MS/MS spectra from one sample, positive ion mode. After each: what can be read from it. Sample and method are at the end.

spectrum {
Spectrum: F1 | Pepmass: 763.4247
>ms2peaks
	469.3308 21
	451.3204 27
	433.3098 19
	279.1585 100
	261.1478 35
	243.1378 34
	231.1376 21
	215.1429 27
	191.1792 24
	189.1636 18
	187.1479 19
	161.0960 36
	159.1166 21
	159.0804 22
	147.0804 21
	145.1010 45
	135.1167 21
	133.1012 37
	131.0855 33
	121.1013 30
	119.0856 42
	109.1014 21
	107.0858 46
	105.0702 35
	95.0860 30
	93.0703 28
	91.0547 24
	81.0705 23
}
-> Likely formula C41H62O13 ([M+H]+, ion C41H63O13+). Confidence 0.78. Collision energy 27.5.
Assigned peaks: 81.0705 C6H9+ | 91.0547 C7H7+ | 93.0703 C7H9+ | 95.0860 C7H11+ | 105.0702 C8H9+ | 107.0858 C8H11+ | 109.1014 C8H13+ | 119.0856 C9H11+ | 121.1013 C9H13+ | 131.0855 C10H11+ | 133.1012 C10H13+ | 135.1167 C10H15+ | 145.1010 C11H13+ | 147.0804 C10H11O+ | 159.0804 C11H11O+ | 159.1166 C12H15+ | 161.0960 C11H13O+ | 187.1479 C14H19+ | 189.1636 C14H21+ | 191.1792 C14H23+ | 215.1429 C15H19O+ | 231.1376 C15H19O2+ | 243.1378 C16H19O2+ | 261.1478 C16H21O3+ | 279.1585 C16H23O4+ | 433.3098 C30H41O2+ | 451.3204 C30H43O3+ | 469.3308 C30H45O4+

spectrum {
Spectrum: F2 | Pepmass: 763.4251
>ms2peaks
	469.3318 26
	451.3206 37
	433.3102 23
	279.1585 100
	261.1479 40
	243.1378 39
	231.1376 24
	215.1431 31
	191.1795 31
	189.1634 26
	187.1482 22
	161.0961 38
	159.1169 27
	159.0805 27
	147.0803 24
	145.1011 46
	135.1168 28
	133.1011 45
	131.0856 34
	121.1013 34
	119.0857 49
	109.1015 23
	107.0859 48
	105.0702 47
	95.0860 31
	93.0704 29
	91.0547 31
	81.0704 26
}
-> Likely formula C41H62O13 ([M+H]+, ion C41H63O13+). Confidence 0.78. Collision energy 27.5.
Assigned peaks: 81.0704 C6H9+ | 91.0547 C7H7+ | 93.0704 C7H9+ | 95.0860 C7H11+ | 105.0702 C8H9+ | 107.0859 C8H11+ | 109.1015 C8H13+ | 119.0857 C9H11+ | 121.1013 C9H13+ | 131.0856 C10H11+ | 133.1011 C10H13+ | 135.1168 C10H15+ | 145.1011 C11H13+ | 147.0803 C10H11O+ | 159.0805 C11H11O+ | 159.1169 C12H15+ | 161.0961 C11H13O+ | 187.1482 C14H19+ | 189.1634 C14H21+ | 191.1795 C14H23+ | 215.1431 C15H19O+ | 231.1376 C15H19O2+ | 243.1378 C16H19O2+ | 261.1479 C16H21O3+ | 279.1585 C16H23O4+ | 433.3102 C30H41O2+ | 451.3206 C30H43O3+ | 469.3318 C30H45O4+

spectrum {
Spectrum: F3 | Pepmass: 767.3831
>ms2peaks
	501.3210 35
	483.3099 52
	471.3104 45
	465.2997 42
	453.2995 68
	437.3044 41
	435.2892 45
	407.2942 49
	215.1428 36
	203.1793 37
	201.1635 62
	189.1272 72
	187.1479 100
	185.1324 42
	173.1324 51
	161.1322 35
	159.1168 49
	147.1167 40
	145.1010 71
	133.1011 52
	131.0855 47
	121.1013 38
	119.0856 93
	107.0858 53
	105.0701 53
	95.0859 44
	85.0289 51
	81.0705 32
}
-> Ion formula probably C39H59O15+. Confidence 0.70. Collision energy 27.5.
Assigned peaks: 81.0705 C6H9+ | 85.0289 C4H5O2+ | 95.0859 C7H11+ | 105.0701 C8H9+ | 107.0858 C8H11+ | 119.0856 C9H11+ | 121.1013 C9H13+ | 131.0855 C10H11+ | 133.1011 C10H13+ | 145.1010 C11H13+ | 147.1167 C11H15+ | 159.1168 C12H15+ | 161.1322 C12H17+ | 173.1324 C13H17+ | 185.1324 C14H17+ | 187.1479 C14H19+ | 189.1272 C13H17O+ | 201.1635 C15H21+ | 203.1793 C15H23+ | 215.1428 C15H19O+ | 407.2942 C28H39O2+ | 435.2892 C29H39O3+ | 437.3044 C29H41O3+ | 453.2995 C29H41O4+ | 465.2997 C30H41O4+ | 471.3104 C29H43O5+ | 483.3099 C30H43O5+ | 501.3210 C30H45O6+

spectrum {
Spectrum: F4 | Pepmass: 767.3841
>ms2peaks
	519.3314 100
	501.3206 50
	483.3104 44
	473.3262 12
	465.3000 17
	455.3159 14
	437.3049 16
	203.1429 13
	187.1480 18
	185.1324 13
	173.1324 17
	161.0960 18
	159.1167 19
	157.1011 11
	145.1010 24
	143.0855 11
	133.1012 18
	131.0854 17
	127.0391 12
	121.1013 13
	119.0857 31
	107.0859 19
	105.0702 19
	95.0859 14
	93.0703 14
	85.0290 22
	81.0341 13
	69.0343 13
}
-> Ion formula probably C39H59O15+. Confidence 0.70. Collision energy 27.5.
Assigned peaks: 69.0343 C4H5O+ | 81.0341 C5H5O+ | 85.0290 C4H5O2+ | 93.0703 C7H9+ | 95.0859 C7H11+ | 105.0702 C8H9+ | 107.0859 C8H11+ | 119.0857 C9H11+ | 121.1013 C9H13+ | 127.0391 C6H7O3+ | 131.0854 C10H11+ | 133.1012 C10H13+ | 143.0855 C11H11+ | 145.1010 C11H13+ | 157.1011 C12H13+ | 159.1167 C12H15+ | 161.0960 C11H13O+ | 173.1324 C13H17+ | 185.1324 C14H17+ | 187.1480 C14H19+ | 203.1429 C14H19O+ | 437.3049 C29H41O3+ | 455.3159 C29H43O4+ | 465.3000 C30H41O4+ | 473.3262 C29H45O5+ | 483.3104 C30H43O5+ | 501.3206 C30H45O6+ | 519.3314 C30H47O7+

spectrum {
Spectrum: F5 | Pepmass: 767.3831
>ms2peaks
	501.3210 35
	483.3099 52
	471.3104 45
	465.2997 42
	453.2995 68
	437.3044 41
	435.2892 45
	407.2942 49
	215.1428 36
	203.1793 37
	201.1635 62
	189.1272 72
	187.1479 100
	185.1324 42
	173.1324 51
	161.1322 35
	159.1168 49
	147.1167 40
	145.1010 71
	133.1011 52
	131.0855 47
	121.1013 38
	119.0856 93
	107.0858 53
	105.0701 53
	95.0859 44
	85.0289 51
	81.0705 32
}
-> Ion formula probably C39H59O15+. Confidence 0.70. Collision energy 27.5.
Assigned peaks: 81.0705 C6H9+ | 85.0289 C4H5O2+ | 95.0859 C7H11+ | 105.0701 C8H9+ | 107.0858 C8H11+ | 119.0856 C9H11+ | 121.1013 C9H13+ | 131.0855 C10H11+ | 133.1011 C10H13+ | 145.1010 C11H13+ | 147.1167 C11H15+ | 159.1168 C12H15+ | 161.1322 C12H17+ | 173.1324 C13H17+ | 185.1324 C14H17+ | 187.1479 C14H19+ | 189.1272 C13H17O+ | 201.1635 C15H21+ | 203.1793 C15H23+ | 215.1428 C15H19O+ | 407.2942 C28H39O2+ | 435.2892 C29H39O3+ | 437.3044 C29H41O3+ | 453.2995 C29H41O4+ | 465.2997 C30H41O4+ | 471.3104 C29H43O5+ | 483.3099 C30H43O5+ | 501.3210 C30H45O6+

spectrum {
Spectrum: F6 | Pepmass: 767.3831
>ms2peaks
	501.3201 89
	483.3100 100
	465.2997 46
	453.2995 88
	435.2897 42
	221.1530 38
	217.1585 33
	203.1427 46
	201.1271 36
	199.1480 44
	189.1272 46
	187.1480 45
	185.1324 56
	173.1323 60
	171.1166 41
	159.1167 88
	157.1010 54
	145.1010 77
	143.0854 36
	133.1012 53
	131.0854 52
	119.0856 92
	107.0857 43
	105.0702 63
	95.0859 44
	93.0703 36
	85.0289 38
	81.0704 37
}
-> Ion formula probably C39H59O15+. Confidence 0.70. Collision energy 27.5.
Assigned peaks: 81.0704 C6H9+ | 85.0289 C4H5O2+ | 93.0703 C7H9+ | 95.0859 C7H11+ | 105.0702 C8H9+ | 107.0857 C8H11+ | 119.0856 C9H11+ | 131.0854 C10H11+ | 133.1012 C10H13+ | 143.0854 C11H11+ | 145.1010 C11H13+ | 157.1010 C12H13+ | 159.1167 C12H15+ | 171.1166 C13H15+ | 173.1323 C13H17+ | 185.1324 C14H17+ | 187.1480 C14H19+ | 189.1272 C13H17O+ | 199.1480 C15H19+ | 201.1271 C14H17O+ | 203.1427 C14H19O+ | 217.1585 C15H21O+ | 221.1530 C14H21O2+ | 435.2897 C29H39O3+ | 453.2995 C29H41O4+ | 465.2997 C30H41O4+ | 483.3100 C30H43O5+ | 501.3201 C30H45O6+

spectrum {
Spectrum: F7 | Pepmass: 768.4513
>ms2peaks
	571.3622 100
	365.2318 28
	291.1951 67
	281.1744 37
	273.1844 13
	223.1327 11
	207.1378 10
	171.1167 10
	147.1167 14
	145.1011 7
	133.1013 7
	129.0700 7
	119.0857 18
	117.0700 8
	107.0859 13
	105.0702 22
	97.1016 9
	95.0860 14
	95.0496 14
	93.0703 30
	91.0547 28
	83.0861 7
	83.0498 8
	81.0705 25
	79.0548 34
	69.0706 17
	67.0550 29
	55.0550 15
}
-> Likely formula C40H62O13 ([M+NH4]+, ion C40H66NO13+). Confidence 0.77. Collision energy 27.5.
Assigned peaks: 55.0550 C4H7+ | 67.0550 C5H7+ | 69.0706 C5H9+ | 79.0548 C6H7+ | 81.0705 C6H9+ | 83.0498 C5H7O+ | 83.0861 C6H11+ | 91.0547 C7H7+ | 93.0703 C7H9+ | 95.0496 C6H7O+ | 95.0860 C7H11+ | 97.1016 C7H13+ | 105.0702 C8H9+ | 107.0859 C8H11+ | 117.0700 C9H9+ | 119.0857 C9H11+ | 129.0700 C10H9+ | 133.1013 C10H13+ | 145.1011 C11H13+ | 147.1167 C11H15+ | 171.1167 C13H15+ | 207.1378 C13H19O2+ | 223.1327 C13H19O3+ | 273.1844 C18H25O2+ | 281.1744 C16H25O4+ | 291.1951 C18H27O3+ | 365.2318 C21H33O5+ | 571.3622 C34H51O7+ (C6H15NO6 lost)

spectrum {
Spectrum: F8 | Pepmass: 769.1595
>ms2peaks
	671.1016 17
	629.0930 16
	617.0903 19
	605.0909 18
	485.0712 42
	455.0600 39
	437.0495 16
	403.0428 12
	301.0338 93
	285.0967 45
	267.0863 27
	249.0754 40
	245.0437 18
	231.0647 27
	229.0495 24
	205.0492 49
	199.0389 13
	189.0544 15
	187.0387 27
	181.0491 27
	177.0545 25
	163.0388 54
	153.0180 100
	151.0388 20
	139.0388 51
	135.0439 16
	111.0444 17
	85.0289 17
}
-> Fragments with one fitting formula: 139.0388 C7H7O3+, 111.0444 C6H7O2+, 85.0289 C4H5O2+. Formula: undetermined. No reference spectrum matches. Collision energy 27.5.

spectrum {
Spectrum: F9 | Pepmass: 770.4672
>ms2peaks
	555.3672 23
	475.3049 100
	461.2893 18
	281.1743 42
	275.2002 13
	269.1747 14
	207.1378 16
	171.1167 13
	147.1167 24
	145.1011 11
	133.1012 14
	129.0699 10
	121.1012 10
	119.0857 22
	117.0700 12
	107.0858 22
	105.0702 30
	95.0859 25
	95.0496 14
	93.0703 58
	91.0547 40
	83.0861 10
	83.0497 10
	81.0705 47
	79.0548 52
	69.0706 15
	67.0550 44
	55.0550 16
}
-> Fragments with one fitting formula: 171.1167 C13H15+, 147.1167 C11H15+, 145.1011 C11H13+, 133.1012 C10H13+, 129.0699 C10H9+, 121.1012 C9H13+, 119.0857 C9H11+, 117.0700 C9H9+, 107.0858 C8H11+, 105.0702 C8H9+, 95.0859 C7H11+, 95.0496 C6H7O+, 93.0703 C7H9+, 91.0547 C7H7+, 83.0861 C6H11+, 83.0497 C5H7O+, 81.0705 C6H9+, 79.0548 C6H7+. Formula: undetermined. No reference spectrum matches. Collision energy 27.5.

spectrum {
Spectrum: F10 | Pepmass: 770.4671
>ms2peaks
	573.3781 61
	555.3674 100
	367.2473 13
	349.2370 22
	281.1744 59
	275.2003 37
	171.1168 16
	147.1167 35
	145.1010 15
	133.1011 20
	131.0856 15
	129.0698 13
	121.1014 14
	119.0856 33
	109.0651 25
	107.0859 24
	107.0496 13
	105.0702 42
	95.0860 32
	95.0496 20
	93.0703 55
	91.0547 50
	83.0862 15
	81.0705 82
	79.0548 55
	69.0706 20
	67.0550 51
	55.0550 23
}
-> Fragments with one fitting formula: 171.1168 C13H15+, 147.1167 C11H15+, 145.1010 C11H13+, 133.1011 C10H13+, 131.0856 C10H11+, 129.0698 C10H9+, 121.1014 C9H13+, 119.0856 C9H11+, 109.0651 C7H9O+, 107.0859 C8H11+, 107.0496 C7H7O+, 105.0702 C8H9+, 95.0860 C7H11+, 95.0496 C6H7O+, 93.0703 C7H9+, 91.0547 C7H7+, 81.0705 C6H9+, 79.0548 C6H7+. Formula: undetermined. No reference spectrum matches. Collision energy 27.5.

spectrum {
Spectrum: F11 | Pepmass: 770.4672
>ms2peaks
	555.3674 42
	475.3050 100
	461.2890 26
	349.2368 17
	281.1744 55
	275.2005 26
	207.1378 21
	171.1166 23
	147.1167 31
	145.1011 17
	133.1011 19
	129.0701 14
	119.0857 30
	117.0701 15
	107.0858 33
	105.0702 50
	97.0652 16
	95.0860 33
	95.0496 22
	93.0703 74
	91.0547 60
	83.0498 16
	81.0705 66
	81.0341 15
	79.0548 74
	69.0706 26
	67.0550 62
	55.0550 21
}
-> Fragments with one fitting formula: 171.1166 C13H15+, 147.1167 C11H15+, 145.1011 C11H13+, 133.1011 C10H13+, 129.0701 C10H9+, 119.0857 C9H11+, 117.0701 C9H9+, 107.0858 C8H11+, 105.0702 C8H9+, 97.0652 C6H9O+, 95.0860 C7H11+, 95.0496 C6H7O+, 93.0703 C7H9+, 91.0547 C7H7+, 83.0498 C5H7O+, 81.0705 C6H9+, 81.0341 C5H5O+, 79.0548 C6H7+. Formula: undetermined. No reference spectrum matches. Collision energy 27.5.

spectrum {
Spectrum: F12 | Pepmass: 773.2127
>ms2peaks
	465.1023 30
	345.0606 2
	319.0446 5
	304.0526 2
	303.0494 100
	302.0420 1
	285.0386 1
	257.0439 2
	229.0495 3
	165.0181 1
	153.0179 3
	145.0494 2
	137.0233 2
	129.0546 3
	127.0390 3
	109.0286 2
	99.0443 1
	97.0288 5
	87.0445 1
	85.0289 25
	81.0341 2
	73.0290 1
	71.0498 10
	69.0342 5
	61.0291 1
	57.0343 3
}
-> Likely formula C33H40O21 ([M+H]+, ion C33H41O21+). Likely class: Flavonoids. Confidence 0.98. Collision energy 27.5.
Structure candidates for C33H40O21 [M+H]+, most likely first: CC1OC(OC2C(Oc3c(-c4ccc(O)c(O)c4)oc4cc(OC5OC(CO)C(O)C(O)C5O)cc(O)c4c3=O)OC(CO)C(O)C2O)C(O)C(O)C1O 0.08 | CC1OC(OCC2OC(Oc3c(-c4ccc(O)cc4)oc4cc(O)c(OC5OC(CO)C(O)C(O)C5O)c(O)c4c3=O)C(O)C(O)C2O)C(O)C(O)C1O 0.04 | CC1OC(OCC2OC(Oc3cc(O)c4c(=O)c(OC5OC(CO)C(O)C(O)C5O)c(-c5ccc(O)c(O)c5)oc4c3)C(O)C(O)C2O)C(O)C(O)C1O 0.03 | not listed 0.85
Assigned peaks: 69.0342 C4H5O+ | 71.0498 C4H7O+ | 85.0289 C4H5O2+ | 97.0288 C5H5O2+ | 303.0494 C15H11O7+ | 319.0446 C15H11O8+ | 465.1023 C21H21O12+

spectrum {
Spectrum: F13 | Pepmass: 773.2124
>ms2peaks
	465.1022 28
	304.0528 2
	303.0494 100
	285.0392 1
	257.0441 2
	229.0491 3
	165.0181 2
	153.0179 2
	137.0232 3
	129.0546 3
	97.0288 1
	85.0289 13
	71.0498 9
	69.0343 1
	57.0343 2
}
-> Likely formula C33H40O21 ([M+H]+, ion C33H41O21+). Likely class: Flavonoids. Confidence 1.00. Collision energy 27.5.
Structure candidates for C33H40O21 [M+H]+, most likely first: CC1OC(OC2C(Oc3c(-c4ccc(O)c(O)c4)oc4cc(OC5OC(CO)C(O)C(O)C5O)cc(O)c4c3=O)OC(CO)C(O)C2O)C(O)C(O)C1O 0.08 | CC1OC(OCC2OC(Oc3c(-c4ccc(O)cc4)oc4cc(O)c(OC5OC(CO)C(O)C(O)C5O)c(O)c4c3=O)C(O)C(O)C2O)C(O)C(O)C1O 0.04 | CC1OC(OCC2OC(Oc3cc(O)c4c(=O)c(OC5OC(CO)C(O)C(O)C5O)c(-c5ccc(O)c(O)c5)oc4c3)C(O)C(O)C2O)C(O)C(O)C1O 0.03 | not listed 0.85
Assigned peaks: 71.0498 C4H7O+ | 85.0289 C4H5O2+ | 303.0494 C15H11O7+ | 465.1022 C21H21O12+

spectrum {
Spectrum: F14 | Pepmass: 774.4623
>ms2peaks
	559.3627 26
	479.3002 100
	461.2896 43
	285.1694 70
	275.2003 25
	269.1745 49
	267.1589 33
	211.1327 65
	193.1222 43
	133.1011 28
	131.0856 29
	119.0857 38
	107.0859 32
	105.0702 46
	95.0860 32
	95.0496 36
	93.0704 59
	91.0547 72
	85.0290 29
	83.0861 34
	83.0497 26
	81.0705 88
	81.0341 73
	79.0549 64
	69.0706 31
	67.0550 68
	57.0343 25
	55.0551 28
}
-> Likely formula C39H64O14 ([M+NH4]+, ion C39H68NO14+). Confidence 0.81. Collision energy 27.5.
Assigned peaks: 55.0551 C4H7+ | 57.0343 C3H5O+ | 67.0550 C5H7+ | 69.0706 C5H9+ | 79.0549 C6H7+ | 81.0341 C5H5O+ | 81.0705 C6H9+ | 83.0497 C5H7O+ | 83.0861 C6H11+ | 85.0290 C4H5O2+ | 91.0547 C7H7+ | 93.0704 C7H9+ | 95.0496 C6H7O+ | 95.0860 C7H11+ | 105.0702 C8H9+ | 107.0859 C8H11+ | 119.0857 C9H11+ | 131.0856 C10H11+ | 133.1011 C10H13+ | 193.1222 C12H17O2+ | 211.1327 C12H19O3+ | 267.1589 C15H23O4+ | 269.1745 C15H25O4+ | 275.2003 C18H27O2+ | 285.1694 C15H25O5+ | 461.2896 C27H41O6+ | 479.3002 C27H43O7+

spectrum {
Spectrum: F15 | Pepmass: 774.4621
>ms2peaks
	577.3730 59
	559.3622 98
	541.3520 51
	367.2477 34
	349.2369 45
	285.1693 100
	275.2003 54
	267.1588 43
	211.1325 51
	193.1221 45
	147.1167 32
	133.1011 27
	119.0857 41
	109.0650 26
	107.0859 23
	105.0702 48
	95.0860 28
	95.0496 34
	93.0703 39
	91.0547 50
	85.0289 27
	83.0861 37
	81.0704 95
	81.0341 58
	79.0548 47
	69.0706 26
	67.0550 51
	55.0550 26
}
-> Likely formula C39H64O14 ([M+NH4]+, ion C39H68NO14+). Confidence 0.79. Collision energy 27.5.
Assigned peaks: 55.0550 C4H7+ | 67.0550 C5H7+ | 69.0706 C5H9+ | 79.0548 C6H7+ | 81.0341 C5H5O+ | 81.0704 C6H9+ | 83.0861 C6H11+ | 85.0289 C4H5O2+ | 91.0547 C7H7+ | 93.0703 C7H9+ | 95.0496 C6H7O+ | 95.0860 C7H11+ | 105.0702 C8H9+ | 107.0859 C8H11+ | 109.0650 C7H9O+ | 119.0857 C9H11+ | 133.1011 C10H13+ | 147.1167 C11H15+ | 193.1221 C12H17O2+ | 211.1325 C12H19O3+ | 267.1588 C15H23O4+ | 275.2003 C18H27O2+ | 285.1693 C15H25O5+ | 349.2369 C21H33O4+ | 367.2477 C21H35O5+ | 577.3730 C33H53O8+ (C6H15NO6 lost)

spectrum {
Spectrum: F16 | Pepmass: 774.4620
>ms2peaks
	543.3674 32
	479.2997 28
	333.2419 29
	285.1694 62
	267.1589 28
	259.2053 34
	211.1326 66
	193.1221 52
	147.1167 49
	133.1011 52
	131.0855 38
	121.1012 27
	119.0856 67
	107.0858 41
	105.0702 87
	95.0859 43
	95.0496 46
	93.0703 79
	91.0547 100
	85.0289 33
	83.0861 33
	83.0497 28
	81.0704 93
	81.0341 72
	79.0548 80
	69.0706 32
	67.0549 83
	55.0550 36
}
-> Likely formula C39H64O14 ([M+NH4]+, ion C39H68NO14+). Confidence 0.81. Collision energy 27.5.
Assigned peaks: 55.0550 C4H7+ | 67.0549 C5H7+ | 69.0706 C5H9+ | 79.0548 C6H7+ | 81.0341 C5H5O+ | 81.0704 C6H9+ | 83.0497 C5H7O+ | 83.0861 C6H11+ | 85.0289 C4H5O2+ | 91.0547 C7H7+ | 93.0703 C7H9+ | 95.0496 C6H7O+ | 95.0859 C7H11+ | 105.0702 C8H9+ | 107.0858 C8H11+ | 119.0856 C9H11+ | 121.1012 C9H13+ | 131.0855 C10H11+ | 133.1011 C10H13+ | 147.1167 C11H15+ | 193.1221 C12H17O2+ | 211.1326 C12H19O3+ | 259.2053 C18H27O+ | 267.1589 C15H23O4+ | 285.1694 C15H25O5+ | 333.2419 C21H33O3+ | 479.2997 C27H43O7+

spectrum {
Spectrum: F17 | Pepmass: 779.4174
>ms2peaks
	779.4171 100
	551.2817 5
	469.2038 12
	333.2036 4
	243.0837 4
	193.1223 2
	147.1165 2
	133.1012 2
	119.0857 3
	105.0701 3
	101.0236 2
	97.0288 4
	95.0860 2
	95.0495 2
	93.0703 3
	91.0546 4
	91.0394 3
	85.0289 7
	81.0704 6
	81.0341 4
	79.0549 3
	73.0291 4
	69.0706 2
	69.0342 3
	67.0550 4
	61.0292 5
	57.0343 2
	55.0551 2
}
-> Fragments with one fitting formula: 147.1165 C11H15+, 133.1012 C10H13+, 119.0857 C9H11+, 105.0701 C8H9+, 101.0236 C4H5O3+, 97.0288 C5H5O2+, 95.0860 C7H11+, 95.0495 C6H7O+, 93.0703 C7H9+, 91.0546 C7H7+, 91.0394 C3H7O3+, 85.0289 C4H5O2+, 81.0704 C6H9+, 81.0341 C5H5O+. Formula: undetermined. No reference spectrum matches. Collision energy 27.5.

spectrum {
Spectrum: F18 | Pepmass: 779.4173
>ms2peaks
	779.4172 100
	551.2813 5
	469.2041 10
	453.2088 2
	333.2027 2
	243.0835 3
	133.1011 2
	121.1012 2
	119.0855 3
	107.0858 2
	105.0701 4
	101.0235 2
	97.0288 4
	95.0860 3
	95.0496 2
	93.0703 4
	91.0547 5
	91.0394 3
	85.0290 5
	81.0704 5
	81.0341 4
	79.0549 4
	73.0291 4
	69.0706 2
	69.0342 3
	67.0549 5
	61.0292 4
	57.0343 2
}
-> Fragments with one fitting formula: 133.1011 C10H13+, 121.1012 C9H13+, 119.0855 C9H11+, 107.0858 C8H11+, 105.0701 C8H9+, 101.0235 C4H5O3+, 97.0288 C5H5O2+, 95.0860 C7H11+, 95.0496 C6H7O+, 93.0703 C7H9+, 91.0547 C7H7+, 91.0394 C3H7O3+, 85.0290 C4H5O2+, 81.0704 C6H9+, 81.0341 C5H5O+. Formula: undetermined. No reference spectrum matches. Collision energy 27.5.

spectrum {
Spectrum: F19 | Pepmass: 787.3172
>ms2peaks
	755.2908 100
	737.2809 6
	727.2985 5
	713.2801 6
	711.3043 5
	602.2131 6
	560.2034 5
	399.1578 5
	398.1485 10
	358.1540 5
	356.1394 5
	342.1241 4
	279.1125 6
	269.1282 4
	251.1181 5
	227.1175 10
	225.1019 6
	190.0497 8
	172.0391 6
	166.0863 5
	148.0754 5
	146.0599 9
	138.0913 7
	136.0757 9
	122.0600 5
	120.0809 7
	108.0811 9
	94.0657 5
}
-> Mass differences fit CH4O to 755.2908. Fragments with one fitting formula: 138.0913 C8H12NO+, 136.0757 C8H10NO+, 122.0600 C7H8NO+, 120.0809 C8H10N+, 108.0811 C7H10N+, 94.0657 C6H8N+. Formula: undetermined. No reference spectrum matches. Collision energy 27.5.
